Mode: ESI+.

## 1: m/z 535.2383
69.0340/1.000 (C4H5O+)
70.0374/0.048
74.0969/0.166
87.0445/0.151 (C4H7O2+)
155.0701/0.174 (C8H11O3+)
173.0805/0.039
Interpretation: Likely CC(O)CC(=O)OC(C)CC(=O)OC(C)CC(=O)OC(C)CC(=O)OC(C)CC(=O)OC(C)CC(=O)O (C24H38O13, [M+H]+). Observed at 368 s.
Chance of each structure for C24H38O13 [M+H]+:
- 0.73 CC(O)CC(=O)OC(C)CC(=O)OC(C)CC(=O)OC(C)CC(=O)OC(C)CC(=O)OC(C)CC(=O)O
- 0.27 something else

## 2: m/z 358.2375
74.0970/1.000 (C4H12N+)
93.0704/0.135 (C7H9+)
95.0859/0.193 (C7H11+)
105.0703/0.135 (C8H9+)
107.0859/0.225 (C8H11+)
109.1015/0.246 (C8H13+)
121.1015/0.195
123.1170/0.147 (C9H15+)
131.0855/0.145
133.1011/0.302
145.1012/0.162
147.1167/0.158
159.1171/0.156
161.0598/0.658 (C10H9O2+ (loss of C12H23NO))
161.0953/0.193 (C11H13O+ (loss of C11H19NO2))
173.1325/0.157
197.1328/0.156 (C15H17+ (loss of C7H15NO3))
199.1489/0.122 (C15H19+ (loss of C7H13NO3))
211.1481/0.159 (C16H19+ (loss of C6H13NO3))
219.0511/0.119
238.0941/0.142
253.1944/0.311 (C19H25+ (loss of C3H7NO3))
255.2102/0.404 (C19H27+ (loss of C3H5NO3))
271.2030/0.183
299.2000/0.922 (C20H27O2+ (loss of C2H5NO))
300.2039/0.252
301.2152/0.629
340.1631/0.238
Interpretation: Likely formula C22H31NO3 ([M+H]+, ion C22H32NO3+). Observed at 366 s.

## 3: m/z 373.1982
60.0450/0.134
74.0970/0.686
95.0858/0.114 (C7H11+)
105.0701/0.077 (C8H9+)
107.0856/0.089 (C8H11+)
109.1013/0.113 (C8H13+)
121.1012/0.084
131.0855/0.076
133.1011/0.084
143.0855/0.080 (C11H11+)
145.1012/0.109
149.0960/0.088
157.1015/0.081 (C12H13+)
159.1169/0.075
171.1167/0.086
187.0755/0.131 (C12H11O2+ (loss of C8H19NaO3))
197.1323/0.083 (C15H17+ (loss of C5H13NaO5))
209.1329/0.083
211.1476/0.091 (C16H19+ (loss of C4H11NaO5))
251.1792/0.102 (C19H23+ (loss of CH7NaO5))
253.1948/0.144 (C19H25+ (loss of CH5NaO5))
269.1900/0.126 (C19H25O+ (loss of CH5NaO4))
271.2048/0.250 (C19H27O+ (loss of CH3NaO4))
299.2000/0.104 (C20H27O2+ (loss of H3NaO3))
315.1580/0.179
315.1953/0.139 (C20H27O3+ (loss of H3NaO2))
317.2109/0.087
373.1983/1.000 (C20H30NaO5+ precursor)
Interpretation: Likely formula C20H30O5 ([M+Na]+, ion C20H30NaO5+). Observed at 363 s.

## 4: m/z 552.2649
69.0341/1.000 (C4H5O+)
70.0374/0.042
74.0970/0.075
87.0445/0.142 (C4H7O2+)
105.0549/0.032
155.0701/0.281 (C8H11O3+)
173.0807/0.069 (C8H13O4+)
259.1169/0.031
Interpretation: Likely CC(O)CC(=O)OC(C)CC(=O)OC(C)CC(=O)OC(C)CC(=O)OC(C)CC(=O)OC(C)CC(=O)O (C24H38O13, [M+NH4]+). Observed at 368 s.
Chance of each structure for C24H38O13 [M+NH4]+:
- 0.79 CC(O)CC(=O)OC(C)CC(=O)OC(C)CC(=O)OC(C)CC(=O)OC(C)CC(=O)OC(C)CC(=O)O
- 0.21 something else

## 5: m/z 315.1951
74.0969/0.153
81.0705/0.121 (C6H9+)
95.0861/0.214 (C7H11+)
105.0703/0.117 (C8H9+)
107.0857/0.172 (C8H11+)
109.1013/0.150 (C8H13+)
121.1014/0.149
133.1013/0.157
145.1011/0.155
147.0804/0.315 (C10H11O+ (loss of C10H16O2))
149.0962/0.168
159.1170/0.132
161.0961/0.176 (C11H13O+ (loss of C9H14O2))
163.1116/0.298 (C11H15O+ (loss of C9H12O2))
171.1163/0.130
175.1120/0.117 (C12H15O+ (loss of C8H12O2))
187.1117/0.233 (C13H15O+ (loss of C7H12O2))
197.1322/0.139 (C15H17+ (loss of C5H10O3))
211.1475/0.137 (C16H19+ (loss of C4H8O3))
213.1272/0.334 (C15H17O+ (loss of C5H10O2))
216.9807/0.115
241.1946/0.127 (C18H25+ (loss of C2H2O3))
251.1785/0.266
269.1895/0.672 (C19H25O+ (loss of CH2O2))
270.1926/0.137
271.2050/0.198 (C19H27O+ (loss of CO2))
297.1849/0.132 (C20H25O2+ (loss of H2O))
315.1950/1.000 (C20H27O3+ precursor)
Interpretation: Likely formula C20H26O3 ([M+H]+, ion C20H27O3+). Observed at 369 s.

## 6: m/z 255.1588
55.0549/0.055 (C4H7+)
57.0705/0.256 (C4H9+ (loss of C10H14O4))
69.0702/0.073 (C5H9+ (loss of C9H14O4))
81.0701/0.083 (C6H9+ (loss of C8H14O4))
83.0859/0.074 (C6H11+ (loss of C8H12O4))
95.0860/0.164 (C7H11+ (loss of C7H12O4))
105.0700/0.053 (C8H9+ (loss of C6H14O4))
107.0853/0.091 (C8H11+ (loss of C6H12O4))
109.1015/0.302 (C8H13+ (loss of C6H10O4))
111.0806/0.080 (C7H11O+ (loss of C7H12O3))
119.0856/0.079 (C9H11+ (loss of C5H12O4))
125.0957/0.068 (C8H13O+ (loss of C6H10O3))
135.0800/0.090 (C9H11O+ (loss of C5H12O3))
137.0955/0.093 (C9H13O+ (loss of C5H10O3))
139.0755/0.168 (C8H11O2+ (loss of C6H12O2))
149.1321/0.180 (C11H17+ (loss of C3H6O4))
151.1477/0.127 (C11H19+ (loss of C3H4O4))
155.0848/0.064 (C12H11+ (loss of C2H12O4))
157.1006/0.060 (C12H13+ (loss of C2H10O4))
161.0589/0.098
167.1425/0.130 (C11H19O+ (loss of C3H4O3))
171.1164/0.183
173.1325/0.124
193.1577/0.065
195.1376/1.000 (C12H19O2+ (loss of C2H4O2))
196.1404/0.154
211.1477/0.079
213.1265/0.065
Interpretation: Likely formula C14H22O4 ([M+H]+, ion C14H23O4+). Observed at 376 s.

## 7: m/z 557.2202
74.0969/0.075
127.0363/0.032
195.0626/0.653 (C8H12NaO4+)
196.0660/0.064
213.0730/0.300 (C8H14NaO5+)
281.0991/1.000 (C12H18NaO6+)
282.1025/0.138
299.1098/0.470 (C12H20NaO7+)
300.1129/0.062
367.1357/0.548 (C16H24NaO8+ (loss of C8H14O5))
368.1393/0.112
385.1463/0.308 (C16H26NaO9+ (loss of C8H12O4))
386.1499/0.057
453.1723/0.230 (C20H30NaO10+ (loss of C4H8O3))
454.1739/0.058
471.1832/0.203 (C20H32NaO11+ (loss of C4H6O2))
472.1858/0.050
557.2195/0.822 (C24H38NaO13+ precursor)
Interpretation: Likely CC(O)CC(=O)OC(C)CC(=O)OC(C)CC(=O)OC(C)CC(=O)OC(C)CC(=O)OC(C)CC(=O)O (C24H38O13, [M+Na]+). Observed at 368 s.
Chance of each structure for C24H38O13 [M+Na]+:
- 0.79 CC(O)CC(=O)OC(C)CC(=O)OC(C)CC(=O)OC(C)CC(=O)OC(C)CC(=O)OC(C)CC(=O)O
- 0.21 something else

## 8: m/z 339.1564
57.0704/0.030 (C4H9+)
69.0701/0.021 (C5H9+)
74.0970/0.196
81.0701/0.044 (C6H9+)
93.0701/0.029 (C7H9+)
95.0857/0.051 (C7H11+)
105.0702/0.026 (C8H9+)
107.0856/0.023 (C8H11+)
109.0647/0.029 (C7H9O+)
109.1015/0.046 (C8H13+)
111.0081/0.029 (C5H3O3+)
111.0807/0.020 (C7H11O+)
119.0854/0.027 (C9H11+)
125.0595/0.021 (C7H9O2+)
131.0850/0.028
137.0596/0.369 (C8H9O2+)
151.0385/0.035 (C8H7O3+ (loss of C11H17NaO))
151.0751/0.023 (C9H11O2+ (loss of C10H13NaO2))
175.0751/0.030 (C11H11O2+ (loss of C8H13NaO2))
187.0751/0.043 (C12H11O2+ (loss of C7H13NaO2))
215.0698/0.030 (C13H11O3+ (loss of C6H13NaO))
217.0848/0.022
271.0958/0.021
279.0648/0.029
279.0992/0.023 (C16H16NaO3+ (loss of C3H8O))
291.1008/0.041
311.1292/0.024
339.1564/1.000 (C19H24NaO4+ precursor)
Interpretation: Likely formula C19H24O4 ([M+Na]+, ion C19H24NaO4+). Observed at 376 s.

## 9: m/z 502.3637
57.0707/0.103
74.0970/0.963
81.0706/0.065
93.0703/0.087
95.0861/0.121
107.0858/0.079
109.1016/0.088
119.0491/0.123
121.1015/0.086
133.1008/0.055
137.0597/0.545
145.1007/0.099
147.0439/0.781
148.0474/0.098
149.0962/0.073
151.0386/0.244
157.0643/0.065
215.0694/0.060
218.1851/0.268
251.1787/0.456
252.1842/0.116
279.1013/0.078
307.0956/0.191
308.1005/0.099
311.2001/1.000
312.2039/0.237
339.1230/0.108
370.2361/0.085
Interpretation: Low-mass fragments fit 151.0386 C8H7O3+, 137.0597 C8H9O2+, 109.1016 C8H13+, 107.0858 C8H11+, 93.0703 C7H9+. Observed at 374 s.

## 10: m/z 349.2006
57.0704/0.119 (C4H9+)
71.0494/0.120 (C4H7O+)
74.0970/1.000
81.0704/0.179 (C6H9+)
93.0702/0.149 (C7H9+)
95.0860/0.175 (C7H11+)
105.0697/0.116 (C8H9+)
107.0860/0.191 (C8H11+)
109.1011/0.155 (C8H13+)
119.0855/0.144 (C9H11+)
121.1014/0.168
133.1007/0.119
135.0802/0.109 (C9H11O+)
137.0957/0.116 (C9H13O+)
145.1010/0.142
149.0959/0.149
159.1165/0.236
173.1325/0.161
183.1168/0.100 (C14H15+ (loss of C6H14O5))
225.1262/0.100
257.1903/0.136 (C18H25O+ (loss of C2H4O4))
267.1723/0.177
269.1890/0.117
285.1839/0.307
287.1991/0.129
303.1942/0.121
331.1884/0.217
349.1983/0.256 (C20H29O5+ precursor)
Interpretation: Likely formula C20H28O5 ([M+H]+, ion C20H29O5+). Observed at 375 s.
Chance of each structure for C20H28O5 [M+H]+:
- 0.06 CC(C)C12C=C3C(O)CC4C5(C)CCC(OC5=O)C4(C)C3(CC1)OO2
- 0.06 Gibberellin A14, C=C1CC23CC1CCC2C1(C)CCC(O)C(C)(C(=O)O)C1C3C(=O)O
- 0.88 something else

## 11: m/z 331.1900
74.0969/0.164
81.0702/0.161 (C6H9+)
93.0703/0.150 (C7H9+)
95.0858/0.221 (C7H11+)
105.0700/0.137 (C8H9+)
107.0857/0.328 (C8H11+)
109.1014/0.852 (C8H13+)
121.1013/0.216
133.1013/0.137
145.0645/0.178 (C10H9O+ (loss of C10H18O3))
147.0805/0.196 (C10H11O+ (loss of C10H16O3))
149.0963/0.167
159.1165/0.174
161.0960/0.289 (C11H13O+ (loss of C9H14O3))
163.0753/0.380 (C10H11O2+ (loss of C10H16O2))
171.1168/0.134
203.1063/0.246 (C13H15O2+ (loss of C7H12O2))
211.1120/0.149 (C15H15O+ (loss of C5H12O3))
213.1275/0.134 (C15H17O+ (loss of C5H10O3))
251.1793/0.141 (C19H23+ (loss of CH4O4))
267.1370/0.153
267.1731/0.282
269.1891/0.411
285.1840/1.000
286.1859/0.191
287.1996/0.339
315.1951/0.366
331.1882/0.363 (C20H27O4+ precursor)
Interpretation: The ion is C20H27O4+. Observed at 373 s.

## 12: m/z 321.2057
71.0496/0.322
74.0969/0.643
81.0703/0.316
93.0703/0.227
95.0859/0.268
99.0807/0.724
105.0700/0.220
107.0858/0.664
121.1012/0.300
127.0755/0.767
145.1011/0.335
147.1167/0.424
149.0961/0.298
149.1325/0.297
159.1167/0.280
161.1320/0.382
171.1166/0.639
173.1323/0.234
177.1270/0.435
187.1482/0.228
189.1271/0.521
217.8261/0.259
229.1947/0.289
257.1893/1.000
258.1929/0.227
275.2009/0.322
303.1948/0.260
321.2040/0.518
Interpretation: Losses from the precursor: H2O to 303.1948, CH2O2 to 275.2009, CH2O2 + H2O to 257.1893. Low-mass fragments fit 149.1325 C11H17+, 127.0755 C7H11O2+, 107.0858 C8H11+, 105.0700 C8H9+, 99.0807 C6H11O+, 95.0859 C7H11+, 93.0703 C7H9+, 81.0703 C6H9+, 74.0969 C4H12N+, 71.0496 C4H7O+. Observed at 368 s.

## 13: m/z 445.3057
57.0705/0.095 (C4H9+)
58.0658/0.071 (C3H8N+)
69.0342/0.035
74.0970/1.000 (C4H12N+)
75.1003/0.045
100.0762/0.071 (C5H10NO+)
161.0960/0.052 (C11H13O+)
313.1794/0.768 (C20H25O3+ (loss of C6H16N2O))
314.1830/0.168
315.1922/0.066
Interpretation: Tentative composition C26H41N2O4+. This ion alone may not settle the call. Observed at 369 s.

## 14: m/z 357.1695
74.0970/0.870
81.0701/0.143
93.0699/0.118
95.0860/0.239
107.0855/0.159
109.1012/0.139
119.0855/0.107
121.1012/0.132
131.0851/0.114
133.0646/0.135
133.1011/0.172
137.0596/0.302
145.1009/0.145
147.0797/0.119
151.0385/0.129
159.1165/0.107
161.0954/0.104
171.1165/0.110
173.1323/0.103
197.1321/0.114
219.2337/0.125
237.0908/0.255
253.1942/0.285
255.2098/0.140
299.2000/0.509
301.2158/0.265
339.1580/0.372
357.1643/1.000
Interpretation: Low-mass fragments fit 137.0596 C8H9O2+, 133.0646 C9H9O+, 119.0855 C9H11+, 109.1012 C8H13+, 107.0855 C8H11+, 95.0860 C7H11+, 93.0699 C7H9+, 81.0701 C6H9+. Observed at 367 s.

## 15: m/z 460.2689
57.0705/0.062 (C4H9+)
74.0969/0.557 (C4H12N+)
81.0702/0.177 (C6H9+)
95.0856/0.090 (C7H11+)
101.0233/0.059 (C4H5O3+)
109.1015/0.046 (C8H13+)
121.1012/0.056
123.1169/0.530 (C9H15+)
124.1201/0.053
131.0854/0.077
133.1013/0.049
145.0647/1.000 (C10H9O+)
145.1007/0.225
146.0682/0.108
147.0801/0.145 (C10H11O+)
159.1165/0.069
161.0952/0.125 (C11H13O+)
171.1166/0.047
173.0954/0.095 (C12H13O+)
187.1118/0.434 (C13H15O+)
188.1145/0.065
195.1162/0.059 (C15H15+)
201.1271/0.083 (C14H17O+)
265.1936/0.117
283.2054/0.393 (C20H27O+ (loss of C6H11NO5))
284.2095/0.114
401.2328/0.255 (C24H33O5+ (loss of C2H5NO))
402.2340/0.106
Interpretation: Tentative composition C26H38NO6+. Observed at 372 s.

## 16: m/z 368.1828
57.0704/0.080 (C4H9+)
69.0703/0.053 (C5H9+)
71.0495/0.050 (C4H7O+)
74.0970/1.000 (C4H12N+)
75.1002/0.052
81.0702/0.050 (C6H9+)
91.0580/0.056
93.0700/0.046 (C7H9+)
95.0859/0.074 (C7H11+)
107.0856/0.094 (C8H11+)
109.1012/0.060 (C8H13+)
113.0599/0.040 (C6H9O2+)
119.0856/0.043 (C9H11+)
131.0856/0.039
133.1014/0.050
145.1012/0.056
149.0963/0.042
171.1162/0.039
197.1321/0.041 (C15H17+ (loss of C5H10NNaO4))
199.1121/0.042 (C14H15O+ (loss of C6H12NNaO3))
209.1324/0.040 (C16H17+ (loss of C4H10NNaO4))
217.1584/0.048 (C15H21O+ (loss of C5H6NNaO3))
241.1955/0.047 (C18H25+ (loss of C2H2NNaO4))
269.1898/0.079 (C19H25O+ (loss of CH2NNaO3))
285.0090/0.049
287.2000/0.122 (C19H27O2+ (loss of CNNaO2))
333.2059/0.067
368.1810/0.344 (C20H27NNaO4+ precursor)
Interpretation: Likely formula C20H27NO4 ([M+Na]+, ion C20H27NNaO4+). This ion alone may not settle the call. Observed at 363 s.

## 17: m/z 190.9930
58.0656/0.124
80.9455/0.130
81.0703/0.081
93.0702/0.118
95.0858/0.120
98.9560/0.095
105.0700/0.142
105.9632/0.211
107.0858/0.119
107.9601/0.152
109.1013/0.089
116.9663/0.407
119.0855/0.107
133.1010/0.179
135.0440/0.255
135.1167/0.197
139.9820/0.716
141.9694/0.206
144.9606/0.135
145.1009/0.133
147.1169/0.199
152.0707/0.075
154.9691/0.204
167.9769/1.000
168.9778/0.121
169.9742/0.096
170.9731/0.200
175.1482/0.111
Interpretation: Likely inorganic or metal-containing ion. Observed at 372 s.

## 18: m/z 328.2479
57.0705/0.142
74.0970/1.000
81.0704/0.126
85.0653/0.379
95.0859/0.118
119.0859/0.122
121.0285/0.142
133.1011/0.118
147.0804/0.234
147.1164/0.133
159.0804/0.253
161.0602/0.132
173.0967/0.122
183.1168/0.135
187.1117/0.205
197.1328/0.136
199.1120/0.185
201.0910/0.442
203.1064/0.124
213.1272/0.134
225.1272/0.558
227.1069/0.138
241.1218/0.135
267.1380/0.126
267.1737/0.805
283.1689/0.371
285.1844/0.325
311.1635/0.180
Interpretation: Tentative composition C18H34NO4+. Much of the strong signal is not assigned to this ion. Observed at 375 s.

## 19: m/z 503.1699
57.0705/0.044 (C4H9+)
74.0969/0.426
91.0546/0.038
107.0857/0.031
119.0494/0.109 (C8H7O+)
137.0596/0.422 (C8H9O2+)
145.1013/0.031
147.0439/1.000 (C9H7O2+)
148.0475/0.096
151.0389/0.039
215.0694/0.035
252.1821/0.030
307.0956/0.041 (C19H15O4+ (loss of C10H12O4))
311.2002/0.037
312.2046/0.068
339.1205/0.041
Interpretation: Likely formula C29H26O8 ([M+H]+, ion C29H27O8+). Observed at 371 s.
Chance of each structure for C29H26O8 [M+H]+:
- 0.47 COc1cc(C2Oc3c(OC)cc(C=CC=O)cc3C2COC(=O)C=Cc2ccc(O)cc2)ccc1O
- 0.53 something else

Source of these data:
Source given for the study: environmental samples
Acquired on: Q Exactive HF
Preparation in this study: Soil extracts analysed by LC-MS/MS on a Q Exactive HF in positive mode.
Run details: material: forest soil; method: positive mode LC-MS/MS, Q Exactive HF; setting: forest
Study: Tuebingen Forest Soil Meta-Metabolome
